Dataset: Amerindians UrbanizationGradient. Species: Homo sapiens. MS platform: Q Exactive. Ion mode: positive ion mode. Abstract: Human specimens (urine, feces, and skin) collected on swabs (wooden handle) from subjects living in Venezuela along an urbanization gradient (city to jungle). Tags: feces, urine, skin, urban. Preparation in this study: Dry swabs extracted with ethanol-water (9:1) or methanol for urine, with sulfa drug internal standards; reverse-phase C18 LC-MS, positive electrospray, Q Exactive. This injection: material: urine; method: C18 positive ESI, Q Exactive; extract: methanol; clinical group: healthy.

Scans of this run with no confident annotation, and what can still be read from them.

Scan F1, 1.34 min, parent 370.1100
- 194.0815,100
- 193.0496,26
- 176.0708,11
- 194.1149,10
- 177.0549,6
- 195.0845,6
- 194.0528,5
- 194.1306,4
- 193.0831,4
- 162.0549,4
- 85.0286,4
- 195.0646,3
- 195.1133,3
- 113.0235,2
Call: Ion formula probably C14H21NNaO9+. This ion alone may not settle the call. (p = 0.68).
Annotated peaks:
- 194.1149: C9H17NNaO2+
- 194.0815: C10H12NO3+
- 193.0831: C9H14NaO3+
- 193.0496: C10H9O4+
- 177.0549: C10H9O3+
- 176.0708: C10H10NO2+
- 162.0549: C9H8NO2+

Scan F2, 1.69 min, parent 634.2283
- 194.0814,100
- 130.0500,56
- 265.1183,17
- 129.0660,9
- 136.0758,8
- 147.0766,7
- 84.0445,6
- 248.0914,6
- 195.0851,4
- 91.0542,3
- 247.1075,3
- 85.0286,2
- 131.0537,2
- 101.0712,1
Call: Fragments with one fitting formula: 147.0766 C5H11N2O3+, 130.0500 C5H8NO3+, 129.0660 C5H9N2O2+, 84.0445 C4H6NO+.

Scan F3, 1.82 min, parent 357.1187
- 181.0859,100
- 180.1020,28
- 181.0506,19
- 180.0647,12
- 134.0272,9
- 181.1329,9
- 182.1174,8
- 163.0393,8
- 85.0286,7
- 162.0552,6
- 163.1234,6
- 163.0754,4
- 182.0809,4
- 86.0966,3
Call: Ion formula probably C16H21O9+. (p = 0.59).
Annotated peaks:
- 181.0859: C10H13O3+
- 181.0506: C9H9O4+
- 163.0393: C9H7O3+
- 85.0286: C4H5O2+

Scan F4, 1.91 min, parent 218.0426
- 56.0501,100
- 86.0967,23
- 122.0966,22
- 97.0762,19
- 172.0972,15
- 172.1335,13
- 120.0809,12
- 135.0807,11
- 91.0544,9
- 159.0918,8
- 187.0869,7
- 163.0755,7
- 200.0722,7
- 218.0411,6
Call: Ion formula C9H9NNaO4+; adduct and structure open. This ion alone may not settle the call.

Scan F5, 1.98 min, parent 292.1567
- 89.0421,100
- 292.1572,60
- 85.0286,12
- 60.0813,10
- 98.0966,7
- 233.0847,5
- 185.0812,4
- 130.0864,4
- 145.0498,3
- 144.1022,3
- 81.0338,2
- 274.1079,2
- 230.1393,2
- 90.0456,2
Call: Ion formula probably C13H26NO4S+. This scan alone may not settle the call. (p = 0.70).
Annotated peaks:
- 292.1572: precursor
- 233.0847: C10H17O4S+
- 185.0812: C9H13O4+
- 98.0966: C6H12N+
- 89.0421: C4H9S+
- 85.0286: C4H5O2+
- 60.0813: C3H10N+

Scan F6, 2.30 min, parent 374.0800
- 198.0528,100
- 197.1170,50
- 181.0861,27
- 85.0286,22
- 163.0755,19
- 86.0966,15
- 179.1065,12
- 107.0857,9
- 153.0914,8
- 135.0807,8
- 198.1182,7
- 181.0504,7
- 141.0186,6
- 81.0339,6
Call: Formula candidates: C17H16N3O5S+ 0.66. Top candidate: [M+H]+ of C17H15N3O5S. Under C17H16N3O5S+: fragment formulas: 181.0504 C9H9O4+, 163.0755 C10H11O2+, 141.0186 C6H5O4+, 135.0807 C9H11O+, 107.0857 C8H11+, 85.0286 C4H5O2+, 81.0339 C5H5O+.

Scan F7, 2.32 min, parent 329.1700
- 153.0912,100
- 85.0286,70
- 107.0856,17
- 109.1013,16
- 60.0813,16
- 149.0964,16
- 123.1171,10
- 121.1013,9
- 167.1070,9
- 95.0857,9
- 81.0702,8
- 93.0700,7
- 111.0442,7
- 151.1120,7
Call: Formula candidates: C15H25N2O6+ 0.24. Fragments with one fitting formula: 123.1171 C9H15+, 121.1013 C9H13+, 109.1013 C8H13+, 107.0856 C8H11+, 95.0857 C7H11+, 93.0700 C7H9+, 85.0286 C4H5O2+, 81.0702 C6H9+, 60.0813 C3H10N+. Commonly read as 85.0286 (the acylcarnitine marker), though other structures fit.

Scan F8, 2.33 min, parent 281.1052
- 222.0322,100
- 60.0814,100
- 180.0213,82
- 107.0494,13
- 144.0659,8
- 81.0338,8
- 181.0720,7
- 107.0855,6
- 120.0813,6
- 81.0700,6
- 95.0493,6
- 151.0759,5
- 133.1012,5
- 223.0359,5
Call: Ion C14H18ClN2O2+, likely [M]+ of C14H18ClN2O2; structure open. (p = 0.79).
Annotated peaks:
- 222.0322: C11H9ClNO2+
- 180.0213: C9H7ClNO+
- 151.0759: C9H11O2+
- 133.1012: C10H13+
- 120.0813: C8H10N+
- 107.0855: C8H11+
- 107.0494: C7H7O+
- 95.0493: C6H7O+
- 81.0700: C6H9+
- 81.0338: C5H5O+
- 60.0814: C3H10N+
Structure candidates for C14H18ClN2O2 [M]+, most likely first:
- C[N+](C)(C)C(Cc1c[nH]c2ccc(Cl)cc12)C(=O)O (in silico) 7%
- C[N+](C)(C)C(Cc1c[nH]c2c(Cl)cccc12)C(=O)O (in silico) 5%
- not listed 88%

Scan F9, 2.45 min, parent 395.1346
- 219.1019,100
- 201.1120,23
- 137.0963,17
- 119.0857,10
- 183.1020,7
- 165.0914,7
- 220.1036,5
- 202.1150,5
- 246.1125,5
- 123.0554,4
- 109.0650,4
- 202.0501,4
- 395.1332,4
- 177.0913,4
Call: Ion formula probably C19H23O9+. (p = 0.58).
Annotated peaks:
- 395.1332: precursor
- 219.1019: C13H15O3+
- 201.1120: C10H17O4+
- 183.1020: C10H15O3+
- 165.0914: C10H13O2+
- 137.0963: C9H13O+
- 119.0857: C9H11+
- 109.0650: C7H9O+

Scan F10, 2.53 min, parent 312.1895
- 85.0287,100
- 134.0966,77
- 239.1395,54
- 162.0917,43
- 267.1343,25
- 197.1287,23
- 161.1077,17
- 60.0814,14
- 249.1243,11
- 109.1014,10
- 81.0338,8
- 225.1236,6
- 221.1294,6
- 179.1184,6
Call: Fragments with one fitting formula: 109.1014 C8H13+, 85.0287 C4H5O2+, 81.0338 C5H5O+, 60.0814 C3H10N+. Commonly read as 85.0287 (the acylcarnitine marker), though other structures fit.

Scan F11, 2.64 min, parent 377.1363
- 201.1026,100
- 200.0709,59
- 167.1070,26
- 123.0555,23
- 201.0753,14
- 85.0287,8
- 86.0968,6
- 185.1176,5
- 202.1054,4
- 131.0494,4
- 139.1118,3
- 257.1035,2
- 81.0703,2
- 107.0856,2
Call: Fragments with one fitting formula: 86.0968 C5H12N+, 85.0287 C4H5O2+.

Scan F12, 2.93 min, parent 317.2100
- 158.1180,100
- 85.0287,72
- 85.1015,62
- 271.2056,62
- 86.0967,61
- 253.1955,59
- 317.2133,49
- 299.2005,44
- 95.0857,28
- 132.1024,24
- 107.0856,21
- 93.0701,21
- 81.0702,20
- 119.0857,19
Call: Neutral losses: H2O to 299.2005, CH2O2 to 271.2056, CH2O2 + H2O to 253.1955. Fragments with one fitting formula: 119.0857 C9H11+, 107.0856 C8H11+, 95.0857 C7H11+, 93.0701 C7H9+, 86.0967 C5H12N+, 85.1015 C6H13+, 85.0287 C4H5O2+, 81.0702 C6H9+. Commonly read as 86.0967 (leucine or isoleucine immonium), though other structures fit.

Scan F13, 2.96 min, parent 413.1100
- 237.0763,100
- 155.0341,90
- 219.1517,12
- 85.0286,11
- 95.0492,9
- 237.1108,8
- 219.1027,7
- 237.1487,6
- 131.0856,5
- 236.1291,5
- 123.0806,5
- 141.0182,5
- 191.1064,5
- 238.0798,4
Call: Fragments with one fitting formula: 131.0856 C10H11+, 85.0286 C4H5O2+.

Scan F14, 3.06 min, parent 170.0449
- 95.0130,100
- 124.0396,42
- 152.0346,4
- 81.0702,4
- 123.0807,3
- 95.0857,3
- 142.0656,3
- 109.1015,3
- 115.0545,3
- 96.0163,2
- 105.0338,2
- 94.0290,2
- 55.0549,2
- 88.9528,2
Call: Likely N-(2-furoyl)glycine, O=C(O)CNC(=O)c1ccco1 or a close isomer (C7H7NO4, [M+H]+). Class: Carboxylic acids and derivatives. (p = 0.84).
Annotated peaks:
- 124.0396: C6H6NO2+
- 95.0130: C5H3O2+
Structure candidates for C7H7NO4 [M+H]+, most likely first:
- N-(2-furoyl)glycine, O=C(O)CNC(=O)c1ccco1 47%
- not listed 53%

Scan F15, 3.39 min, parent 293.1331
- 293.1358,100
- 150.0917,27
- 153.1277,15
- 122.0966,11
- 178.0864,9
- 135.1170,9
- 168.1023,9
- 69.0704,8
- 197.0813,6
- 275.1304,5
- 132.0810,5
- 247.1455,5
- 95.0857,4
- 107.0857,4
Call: Formula candidates: C11H21N2O7+ 0.09. Fragments with one fitting formula: 150.0917 C9H12NO+, 135.1170 C10H15+, 132.0810 C9H10N+, 122.0966 C8H12N+, 107.0857 C8H11+, 95.0857 C7H11+, 69.0704 C5H9+.

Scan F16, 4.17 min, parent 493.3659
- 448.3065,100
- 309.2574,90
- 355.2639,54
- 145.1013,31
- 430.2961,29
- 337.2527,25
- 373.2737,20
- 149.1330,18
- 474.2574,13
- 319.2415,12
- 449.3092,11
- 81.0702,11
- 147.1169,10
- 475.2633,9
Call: Ion C28H49N2O5+, likely [M+NH4]+ of C28H45NO5; structure open. (p = 0.79).
Annotated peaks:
- 448.3065: C26H42NO5+
- 430.2961: C26H40NO4+
- 373.2737: C24H37O3+
- 149.1330: C11H17+
- 147.1169: C11H15+
- 145.1013: C11H13+
- 81.0702: C6H9+

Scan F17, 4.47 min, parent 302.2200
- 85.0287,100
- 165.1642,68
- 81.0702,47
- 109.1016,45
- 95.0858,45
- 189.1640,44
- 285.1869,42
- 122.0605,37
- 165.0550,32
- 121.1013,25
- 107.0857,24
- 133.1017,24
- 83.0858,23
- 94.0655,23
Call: Fragments with one fitting formula: 165.1642 C12H21+, 133.1017 C10H13+, 122.0605 C7H8NO+, 121.1013 C9H13+, 109.1016 C8H13+, 107.0857 C8H11+, 95.0858 C7H11+, 94.0655 C6H8N+, 85.0287 C4H5O2+, 83.0858 C6H11+, 81.0702 C6H9+.

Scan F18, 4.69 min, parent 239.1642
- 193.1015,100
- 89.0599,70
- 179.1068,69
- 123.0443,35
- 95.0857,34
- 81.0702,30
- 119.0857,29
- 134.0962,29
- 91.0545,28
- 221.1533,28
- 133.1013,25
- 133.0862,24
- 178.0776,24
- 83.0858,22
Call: Ion formula C14H23O3+; adduct and structure open. (p = 0.90).
Annotated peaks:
- 221.1533: C14H21O2+
- 179.1068: C11H15O2+
- 133.1013: C10H13+
- 123.0443: C7H7O2+
- 119.0857: C9H11+
- 95.0857: C7H11+
- 91.0545: C7H7+
- 83.0858: C6H11+
- 81.0702: C6H9+

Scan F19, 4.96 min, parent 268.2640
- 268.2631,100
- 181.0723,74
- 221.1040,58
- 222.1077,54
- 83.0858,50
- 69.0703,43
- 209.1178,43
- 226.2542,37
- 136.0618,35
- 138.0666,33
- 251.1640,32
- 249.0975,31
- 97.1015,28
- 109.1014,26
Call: Ion formula probably C17H34NO+. This scan alone may not settle the call.

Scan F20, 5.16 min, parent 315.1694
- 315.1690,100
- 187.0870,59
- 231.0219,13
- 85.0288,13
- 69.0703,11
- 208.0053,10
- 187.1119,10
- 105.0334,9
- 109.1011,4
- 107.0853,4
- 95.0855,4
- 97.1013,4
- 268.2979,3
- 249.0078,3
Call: Formula candidates: C18H23N2O3+ 0.11. Fragments with one fitting formula: 109.1011 C8H13+, 107.0853 C8H11+, 97.1013 C7H13+, 95.0855 C7H11+, 85.0288 C4H5O2+, 69.0703 C5H9+.

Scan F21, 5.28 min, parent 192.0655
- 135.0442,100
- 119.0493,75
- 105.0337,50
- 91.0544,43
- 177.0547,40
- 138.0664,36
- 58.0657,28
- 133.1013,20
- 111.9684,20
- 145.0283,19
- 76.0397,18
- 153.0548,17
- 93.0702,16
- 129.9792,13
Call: Ion C10H10NO3+, likely [M+H]+ of C10H9NO3; structure open. (p = 0.77).
Annotated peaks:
- 153.0548: C8H9O3+
- 145.0283: C9H5O2+
- 135.0442: C8H7O2+
- 119.0493: C8H7O+
- 105.0337: C7H5O+
- 93.0702: C7H9+
- 91.0544: C7H7+
- 76.0397: C2H6NO2+

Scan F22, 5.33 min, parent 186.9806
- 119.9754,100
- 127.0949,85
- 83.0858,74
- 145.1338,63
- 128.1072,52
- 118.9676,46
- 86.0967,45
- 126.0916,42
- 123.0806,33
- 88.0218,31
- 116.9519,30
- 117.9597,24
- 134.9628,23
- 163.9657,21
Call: Not annotated.

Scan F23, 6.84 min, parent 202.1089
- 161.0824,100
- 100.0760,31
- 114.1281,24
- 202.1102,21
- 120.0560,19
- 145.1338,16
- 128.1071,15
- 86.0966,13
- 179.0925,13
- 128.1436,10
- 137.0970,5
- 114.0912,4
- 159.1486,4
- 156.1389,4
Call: Ion formula C10H12N5+; adduct and structure open. This scan alone may not settle the call. (p = 0.98).
Annotated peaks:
- 202.1102: precursor
- 161.0824: C8H9N4+
- 120.0560: C6H6N3+

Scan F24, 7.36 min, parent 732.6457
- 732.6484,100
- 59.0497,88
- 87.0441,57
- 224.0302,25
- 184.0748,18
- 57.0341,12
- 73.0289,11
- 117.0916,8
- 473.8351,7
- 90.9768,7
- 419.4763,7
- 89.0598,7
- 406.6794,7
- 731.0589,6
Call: Fragments with one fitting formula: 117.0916 C6H13O2+, 89.0598 C4H9O2+, 87.0441 C4H7O2+, 73.0289 C3H5O2+, 59.0497 C3H7O+, 57.0341 C3H5O+.

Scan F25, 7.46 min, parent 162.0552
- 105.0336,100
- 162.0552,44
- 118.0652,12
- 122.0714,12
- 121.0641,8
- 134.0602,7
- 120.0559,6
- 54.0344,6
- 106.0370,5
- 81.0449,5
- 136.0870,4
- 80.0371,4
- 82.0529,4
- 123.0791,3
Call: Ion formula C9H8NO2+; adduct and structure open. This scan alone may not settle the call. (p = 0.96).
Annotated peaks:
- 162.0552: precursor
- 134.0602: C8H8NO+
- 118.0652: C8H8N+
- 105.0336: C7H5O+
- 54.0344: C3H4N+
Structure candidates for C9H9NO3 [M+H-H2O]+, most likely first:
- Hippuric acid, O=C(O)CNC(=O)c1ccccc1 30%
- not listed 70%

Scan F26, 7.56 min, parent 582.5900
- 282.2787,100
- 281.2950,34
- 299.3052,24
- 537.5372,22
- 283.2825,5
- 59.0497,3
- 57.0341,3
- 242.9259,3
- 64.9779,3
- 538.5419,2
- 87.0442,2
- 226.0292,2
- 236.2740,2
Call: Likely N-[2-(hexadecanoylamino)ethyl]octadecanamide, CCCCCCCCCCCCCCCCCC(=O)NCCNC(=O)CCCCCCCCCCCCCCC or a close isomer (C36H72N2O2, [M+NH4]+). (p = 0.71).
Annotated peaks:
- 537.5372: C34H69N2O2+
- 299.3052: C18H39N2O+
- 282.2787: C18H36NO+
- 281.2950: C18H37N2+
Structure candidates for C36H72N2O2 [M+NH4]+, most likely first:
- N-[2-(hexadecanoylamino)ethyl]octadecanamide, CCCCCCCCCCCCCCCCCC(=O)NCCNC(=O)CCCCCCCCCCCCCCC 71%
- not listed 29%

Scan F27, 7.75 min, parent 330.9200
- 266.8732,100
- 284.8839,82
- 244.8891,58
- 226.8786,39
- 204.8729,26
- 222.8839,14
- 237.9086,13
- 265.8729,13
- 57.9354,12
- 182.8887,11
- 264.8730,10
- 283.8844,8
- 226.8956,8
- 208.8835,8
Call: Reads as inorganic or metal-containing ion. (p = 0.80)

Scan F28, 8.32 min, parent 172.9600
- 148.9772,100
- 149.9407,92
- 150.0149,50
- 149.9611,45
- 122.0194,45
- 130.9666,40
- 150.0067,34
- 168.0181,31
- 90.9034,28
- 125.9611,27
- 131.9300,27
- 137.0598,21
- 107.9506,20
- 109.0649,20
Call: Reads as inorganic or metal-containing ion. (p = 0.80)

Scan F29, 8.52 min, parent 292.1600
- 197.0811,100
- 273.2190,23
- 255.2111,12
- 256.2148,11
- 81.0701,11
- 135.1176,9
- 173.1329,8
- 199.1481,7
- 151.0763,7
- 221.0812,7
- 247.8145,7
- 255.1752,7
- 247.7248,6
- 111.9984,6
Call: Fragments with one fitting formula: 135.1176 C10H15+, 81.0701 C6H9+.

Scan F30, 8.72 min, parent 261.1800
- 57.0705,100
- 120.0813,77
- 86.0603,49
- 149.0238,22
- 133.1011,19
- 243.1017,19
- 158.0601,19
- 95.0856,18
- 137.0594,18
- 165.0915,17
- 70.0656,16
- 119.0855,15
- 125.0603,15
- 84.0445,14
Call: Formula candidates: C12H25N2O4+ 0.11. Fragments with one fitting formula: 95.0856 C7H11+, 86.0603 C4H8NO+, 84.0445 C4H6NO+, 70.0656 C4H8N+, 57.0705 C4H9+. Commonly read as 70.0656 (proline immonium), though other structures fit.

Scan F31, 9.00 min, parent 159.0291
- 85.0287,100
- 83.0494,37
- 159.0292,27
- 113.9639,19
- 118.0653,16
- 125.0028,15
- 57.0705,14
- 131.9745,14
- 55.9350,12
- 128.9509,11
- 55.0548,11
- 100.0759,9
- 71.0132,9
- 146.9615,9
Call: Ion formula probably C6H7O5+. This spectrum alone may not be enough to confirm it. (p = 0.83).
Annotated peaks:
- 159.0292: precursor
- 85.0287: C4H5O2+
- 71.0132: C3H3O2+
